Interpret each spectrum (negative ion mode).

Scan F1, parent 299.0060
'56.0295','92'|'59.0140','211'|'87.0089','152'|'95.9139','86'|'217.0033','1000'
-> No confident match or formula. The spectrum may be mixed. Retention 28.8 min. CE 30.

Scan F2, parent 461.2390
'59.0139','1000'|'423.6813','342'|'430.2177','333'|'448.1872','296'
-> Composition C22H37O10-; not identified further. This scan alone may not settle the call. (p = 0.91) The spectrum may be mixed. Retention 28.8 min. CE 30.
Peak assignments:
- 59.0139 = C2H3O2-

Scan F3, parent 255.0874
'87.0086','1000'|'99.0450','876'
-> Tentative composition C12H15O6-. This scan alone may not settle the call. (p = 0.88) The spectrum may be mixed. Retention 28.8 min. CE 30.
Peak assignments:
- 99.0450 = C5H7O2- (loss of C7H8O4)
- 87.0086 = C3H3O3- (loss of C9H12O3)

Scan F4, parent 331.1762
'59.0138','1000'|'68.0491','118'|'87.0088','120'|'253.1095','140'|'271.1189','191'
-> Composition C16H27O7-; not identified further. This scan alone may not settle the call. (p = 0.96) The spectrum may be mixed. Retention 28.8 min. CE 30.
Peak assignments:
- 271.1189 = C13H19O6- (loss of C3H8O)
- 87.0088 = C3H3O3-
- 59.0138 = C2H3O2-

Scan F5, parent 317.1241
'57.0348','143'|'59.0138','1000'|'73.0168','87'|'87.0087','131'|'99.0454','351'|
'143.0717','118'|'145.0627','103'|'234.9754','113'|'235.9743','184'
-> Tentative composition C14H21O8-. Another ion of the same compound would help confirm this. (p = 0.77) The spectrum may be mixed. Retention 28.8 min. CE 30.
Peak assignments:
- 143.0717 = C7H11O3- (loss of C7H10O5)
- 99.0454 = C5H7O2-
- 87.0087 = C3H3O3-
- 59.0138 = C2H3O2-
- 57.0348 = C3H5O-

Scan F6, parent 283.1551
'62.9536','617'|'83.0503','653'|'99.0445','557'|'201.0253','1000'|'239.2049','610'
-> Tentative composition C15H23O5-. This scan alone may not settle the call. The spectrum may be mixed. Retention 28.8 min. CE 30.

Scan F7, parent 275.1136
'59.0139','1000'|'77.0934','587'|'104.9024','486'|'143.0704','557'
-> Tentative composition C12H19O7-. (p = 0.74) The spectrum may be mixed. Retention 28.8 min. CE 30.
Peak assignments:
- 143.0704 = C7H11O3- (loss of C5H8O4)
- 59.0139 = C2H3O2-

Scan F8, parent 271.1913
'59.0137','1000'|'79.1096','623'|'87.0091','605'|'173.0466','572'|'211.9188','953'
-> Tentative composition C15H27O4-. The spectrum may be mixed. Retention 28.8 min. CE 30.

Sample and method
Organism or sample type: Caenorhabditis elegans
Acquired on: Thermo Orbitrap ID-X Tribrid
This injection: material: whole worms (day 1 adults); method: negative mode lipidomics, C18; medium: NGM plates with OP50, 51 mM NaCl; time: day 1 adult; genotype: osm-8(dr170) ptr-23(dr180) double mutant; sample source: C.Elegans tissue
Dataset: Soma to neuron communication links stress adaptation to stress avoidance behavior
